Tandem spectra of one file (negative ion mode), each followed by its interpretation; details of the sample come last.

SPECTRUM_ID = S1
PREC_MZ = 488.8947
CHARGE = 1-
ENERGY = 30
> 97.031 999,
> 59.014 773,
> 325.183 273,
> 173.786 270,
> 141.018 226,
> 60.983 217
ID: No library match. No formula scored well. By mass alone: 97.031 C5H5O2-, 59.014 C2H3O2-. Retention time: 8.3 min.

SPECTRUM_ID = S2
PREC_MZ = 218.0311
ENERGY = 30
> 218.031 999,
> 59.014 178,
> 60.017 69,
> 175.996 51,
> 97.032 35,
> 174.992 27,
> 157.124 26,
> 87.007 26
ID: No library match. No formula scored well. By mass alone: 59.014 C2H3O2-. Retention time: 8.1 min.

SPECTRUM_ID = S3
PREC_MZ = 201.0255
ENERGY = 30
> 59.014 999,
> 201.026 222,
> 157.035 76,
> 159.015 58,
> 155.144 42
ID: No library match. Candidate ion formulas, none certain: C5H5N4O5-, score 0.14. Retention time: 8.1 min.

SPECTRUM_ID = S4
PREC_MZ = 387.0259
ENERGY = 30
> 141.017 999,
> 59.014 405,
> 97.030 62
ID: Likely salt cluster ion: C10H15O10Na4-. Retention time: 8.1 min.

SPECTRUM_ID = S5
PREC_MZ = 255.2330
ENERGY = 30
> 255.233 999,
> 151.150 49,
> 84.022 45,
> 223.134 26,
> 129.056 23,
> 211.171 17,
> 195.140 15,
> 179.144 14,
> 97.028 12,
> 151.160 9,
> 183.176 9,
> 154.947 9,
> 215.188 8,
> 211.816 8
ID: C16H31O2-; most likely C16H32O2 as [M-H]-. No structure assigned. Retention time: 8.2 min.

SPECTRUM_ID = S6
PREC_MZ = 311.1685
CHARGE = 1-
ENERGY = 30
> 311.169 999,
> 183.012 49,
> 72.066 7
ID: Tentatively 4-undecan-3-ylbenzenesulfonic acid, CCCCCCCCC(CC)c1ccc(S(=O)(=O)O)cc1 or a related isomer (C17H28O3S, [M-H]-). This scan alone may not settle the call. Retention time: 8.1 min.
Annotated peaks: m/z 311.169 C17H27O3S- precursor; m/z 183.012 C8H7O3S-
Structure candidates for C17H28O3S [M-H]-, most likely first: 4-undecan-2-ylbenzenesulfonic acid, CCCCCCCCCC(C)c1ccc(S(=O)(=O)O)cc1, p=0.12; 4-undecan-3-ylbenzenesulfonic acid, CCCCCCCCC(CC)c1ccc(S(=O)(=O)O)cc1, p=0.04; C11-LAS, CCCCCCC(CCCC)c1ccc(S(=O)(=O)O)cc1, p=0.04; none of these, p=0.80

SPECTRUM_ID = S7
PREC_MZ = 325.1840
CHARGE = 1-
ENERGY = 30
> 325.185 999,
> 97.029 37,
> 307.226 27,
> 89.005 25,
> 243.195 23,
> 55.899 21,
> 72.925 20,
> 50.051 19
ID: Ion formula probably C18H29O3S-. This scan alone may not settle the call. Retention time: 8.1 min.

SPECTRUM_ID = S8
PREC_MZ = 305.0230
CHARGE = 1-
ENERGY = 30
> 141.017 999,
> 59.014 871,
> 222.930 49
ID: Likely salt cluster ion: C8H12O8Na3-. Retention time: 8.2 min.

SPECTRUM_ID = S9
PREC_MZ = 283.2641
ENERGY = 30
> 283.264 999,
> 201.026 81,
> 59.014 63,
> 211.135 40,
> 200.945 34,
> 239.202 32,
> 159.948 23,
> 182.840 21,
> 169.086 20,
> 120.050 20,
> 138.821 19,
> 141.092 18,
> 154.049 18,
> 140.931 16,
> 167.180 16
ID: Ion formula probably C18H35O2-. Retention time: 8.1 min.

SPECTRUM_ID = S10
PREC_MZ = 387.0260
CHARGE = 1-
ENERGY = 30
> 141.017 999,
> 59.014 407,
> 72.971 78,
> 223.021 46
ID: Likely salt cluster ion: C10H15O10Na4-. Retention time: 8.3 min.

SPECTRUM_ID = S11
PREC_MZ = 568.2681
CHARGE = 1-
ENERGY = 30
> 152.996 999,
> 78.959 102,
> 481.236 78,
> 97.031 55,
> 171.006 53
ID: Tentatively the lipid LPS 22:6 (C28H44NO9P, [M-H]-). Retention time: 8.4 min.
Annotated peaks: m/z 481.236 C25H38O7P- (C3H5NO2 lost); m/z 171.006 C3H8O6P-; m/z 152.996 C3H6O5P-; m/z 78.959 O3P-

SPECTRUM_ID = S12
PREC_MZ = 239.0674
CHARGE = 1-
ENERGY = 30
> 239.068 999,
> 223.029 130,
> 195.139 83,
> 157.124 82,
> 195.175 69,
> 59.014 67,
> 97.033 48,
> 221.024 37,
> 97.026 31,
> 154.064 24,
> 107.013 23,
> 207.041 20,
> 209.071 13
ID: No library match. No formula scored well. Losses from the precursor: CH4O to 207.041. By mass alone: 59.014 C2H3O2-. Retention time: 8.3 min.

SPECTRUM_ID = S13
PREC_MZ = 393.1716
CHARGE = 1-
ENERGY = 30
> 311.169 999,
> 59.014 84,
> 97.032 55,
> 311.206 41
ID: C19H30NaO5S-; most likely C18H30O3S as [M-H+HCOONa]-. No structure assigned. This ion alone may not settle the call. Retention time: 8.4 min.
Annotated peaks: m/z 311.169 C17H27O3S- (C2H3NaO2 lost); m/z 59.014 C2H3O2-

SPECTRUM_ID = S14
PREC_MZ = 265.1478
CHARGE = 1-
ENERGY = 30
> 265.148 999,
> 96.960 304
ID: C12H25O4S-; most likely C12H26O4S as [M-H]-. No structure assigned. Likely class: Organic sulfuric acids and derivatives. This scan alone may not settle the call. Retention time: 8.1 min.
Annotated peaks: m/z 265.148 C12H25O4S- precursor; m/z 96.960 HO4S-
Structure candidates for C12H26O4S [M-H]-, most likely first: Dodecyl sulfate, CCCCCCCCCCCCOS(=O)(=O)O, p=0.26; dodecan-5-yl hydrogen sulfate, CCCCCCCC(CCCC)OS(=O)(=O)O, p=0.04; dodecan-4-yl hydrogen sulfate, CCCCCCCCC(CCC)OS(=O)(=O)O, p=0.04; dodecan-6-yl hydrogen sulfate, CCCCCCC(CCCCC)OS(=O)(=O)O, p=0.03; none of these, p=0.63

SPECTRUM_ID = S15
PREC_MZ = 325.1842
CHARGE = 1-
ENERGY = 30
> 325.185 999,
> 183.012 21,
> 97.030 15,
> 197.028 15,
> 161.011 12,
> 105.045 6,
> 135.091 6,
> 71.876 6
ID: Tentatively Dodecylbenzenesulfonic acid, CCCCCCCCCCCCc1ccc(S(=O)(=O)O)cc1 or a related isomer (C18H30O3S, [M-H]-). Retention time: 8.3 min.
Annotated peaks: m/z 325.185 C18H29O3S- precursor; m/z 197.028 C9H9O3S-; m/z 183.012 C8H7O3S-; m/z 97.030 C5H5O2-
Structure candidates for C18H30O3S [M-H]-, most likely first: Dodecylbenzenesulfonic acid, CCCCCCCCCCCCc1ccc(S(=O)(=O)O)cc1, p=0.55; 2-dodecylbenzenesulfonic acid, CCCCCCCCCCCCc1ccccc1S(=O)(=O)O, p=0.08; 4-dodecan-3-ylbenzenesulfonic acid, CCCCCCCCCC(CC)c1ccc(S(=O)(=O)O)cc1, p=0.03; none of these, p=0.34

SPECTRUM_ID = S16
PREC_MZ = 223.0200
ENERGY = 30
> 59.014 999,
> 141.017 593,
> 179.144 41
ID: Likely salt cluster ion: C6H9O6Na2-. Retention time: 8.3 min.

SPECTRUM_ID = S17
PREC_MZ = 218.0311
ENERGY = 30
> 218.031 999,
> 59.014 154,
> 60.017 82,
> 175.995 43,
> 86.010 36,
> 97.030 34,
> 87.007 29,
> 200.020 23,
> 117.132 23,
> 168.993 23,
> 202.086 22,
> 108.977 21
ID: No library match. No formula scored well. Losses from the precursor: H2O to 200.020. By mass alone: 59.014 C2H3O2-. Retention time: 8.3 min.

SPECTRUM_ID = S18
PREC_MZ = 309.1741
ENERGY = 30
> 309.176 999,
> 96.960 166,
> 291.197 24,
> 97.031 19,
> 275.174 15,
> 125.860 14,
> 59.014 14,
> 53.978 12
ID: Likely C12-ae1s (tentative), CCCCCCCCCCCCOCCOS(=O)(=O)O or a close isomer (C14H30O5S, [M-H]-). This scan alone may not settle the call. Retention time: 8.0 min.
Annotated peaks: m/z 309.176 C14H29O5S- precursor; m/z 96.960 HO4S-; m/z 59.014 C2H3O2-
Structure candidates for C14H30O5S [M-H]-, most likely first: C12-ae1s (tentative), CCCCCCCCCCCCOCCOS(=O)(=O)O, p=0.76; none of these, p=0.24

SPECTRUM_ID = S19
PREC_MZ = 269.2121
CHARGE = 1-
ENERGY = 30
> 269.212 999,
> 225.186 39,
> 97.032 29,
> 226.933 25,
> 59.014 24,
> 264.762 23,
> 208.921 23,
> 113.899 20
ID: Ion formula probably C16H29O3-. Retention time: 8.1 min.

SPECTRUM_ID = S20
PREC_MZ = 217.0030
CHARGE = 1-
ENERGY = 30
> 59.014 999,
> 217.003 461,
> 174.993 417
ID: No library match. Candidate ion formulas, none certain: C6H6N2O5P-, score 0.14. Losses from the precursor: C2H2O to 174.993. By mass alone: 59.014 C2H3O2-. Retention time: 8.2 min.

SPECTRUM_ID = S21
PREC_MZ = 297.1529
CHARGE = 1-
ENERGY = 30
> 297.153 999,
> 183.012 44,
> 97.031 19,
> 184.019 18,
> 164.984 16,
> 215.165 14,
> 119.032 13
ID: Ion formula probably C14H26NaO3S-. This ion alone may not settle the call. Retention time: 8.3 min.

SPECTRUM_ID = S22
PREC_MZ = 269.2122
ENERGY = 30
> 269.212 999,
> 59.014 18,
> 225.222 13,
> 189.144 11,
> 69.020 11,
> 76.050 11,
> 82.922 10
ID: Ion formula probably C16H29O3-. Retention time: 8.3 min.

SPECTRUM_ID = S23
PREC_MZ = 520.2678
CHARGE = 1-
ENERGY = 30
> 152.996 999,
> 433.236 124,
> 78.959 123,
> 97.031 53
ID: Tentatively the lipid LPS 18:2 (C24H44NO9P, [M-H]-). Retention time: 8.3 min.
Annotated peaks: m/z 433.236 C21H38O7P- (C3H5NO2 lost); m/z 152.996 C3H6O5P-; m/z 78.959 O3P-

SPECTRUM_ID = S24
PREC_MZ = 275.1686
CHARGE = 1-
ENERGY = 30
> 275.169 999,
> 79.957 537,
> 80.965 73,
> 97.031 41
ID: Tentatively tetradec-1-ene-1-sulfonic acid, CCCCCCCCCCCCC=CS(=O)(=O)O or a related isomer (C14H28O3S, [M-H]-). This scan alone may not settle the call. Retention time: 8.0 min.
Annotated peaks: m/z 275.169 C14H27O3S- precursor; m/z 97.031 C5H5O2-; m/z 80.965 HO3S-
Structure candidates for C14H28O3S [M-H]-, most likely first: tetradec-1-ene-1-sulfonic acid, CCCCCCCCCCCCC=CS(=O)(=O)O, p=0.40; none of these, p=0.60

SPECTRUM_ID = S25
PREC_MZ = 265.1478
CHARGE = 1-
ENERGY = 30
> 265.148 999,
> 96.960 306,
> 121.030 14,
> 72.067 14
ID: Likely Dodecyl sulfate, CCCCCCCCCCCCOS(=O)(=O)O or a close isomer (C12H26O4S, [M-H]-). Retention time: 8.3 min.
Annotated peaks: m/z 265.148 C12H25O4S- precursor; m/z 96.960 HO4S-
Structure candidates for C12H26O4S [M-H]-, most likely first: Dodecyl sulfate, CCCCCCCCCCCCOS(=O)(=O)O, p=0.74; none of these, p=0.26

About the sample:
Species: Mus musculus
Mass spectrometer: Thermo Q Exactive Plus Orbitrap
Preparation in this study: Cell pellets extracted with methyl-tert-butyl ether in HCl/methanol with SPLASH lipid standards; organic phase dried. Reversed-phase C18 LC (Vanquish Horizon), Q Exactive Plus, positive and negative modes, ddMS2.
Time: 48 hours after transfection
Method: negative ionization, reversed phase lipidomics
Strain: N2A Piezo1 knockout cell line
Material: Neuro2A cells
Run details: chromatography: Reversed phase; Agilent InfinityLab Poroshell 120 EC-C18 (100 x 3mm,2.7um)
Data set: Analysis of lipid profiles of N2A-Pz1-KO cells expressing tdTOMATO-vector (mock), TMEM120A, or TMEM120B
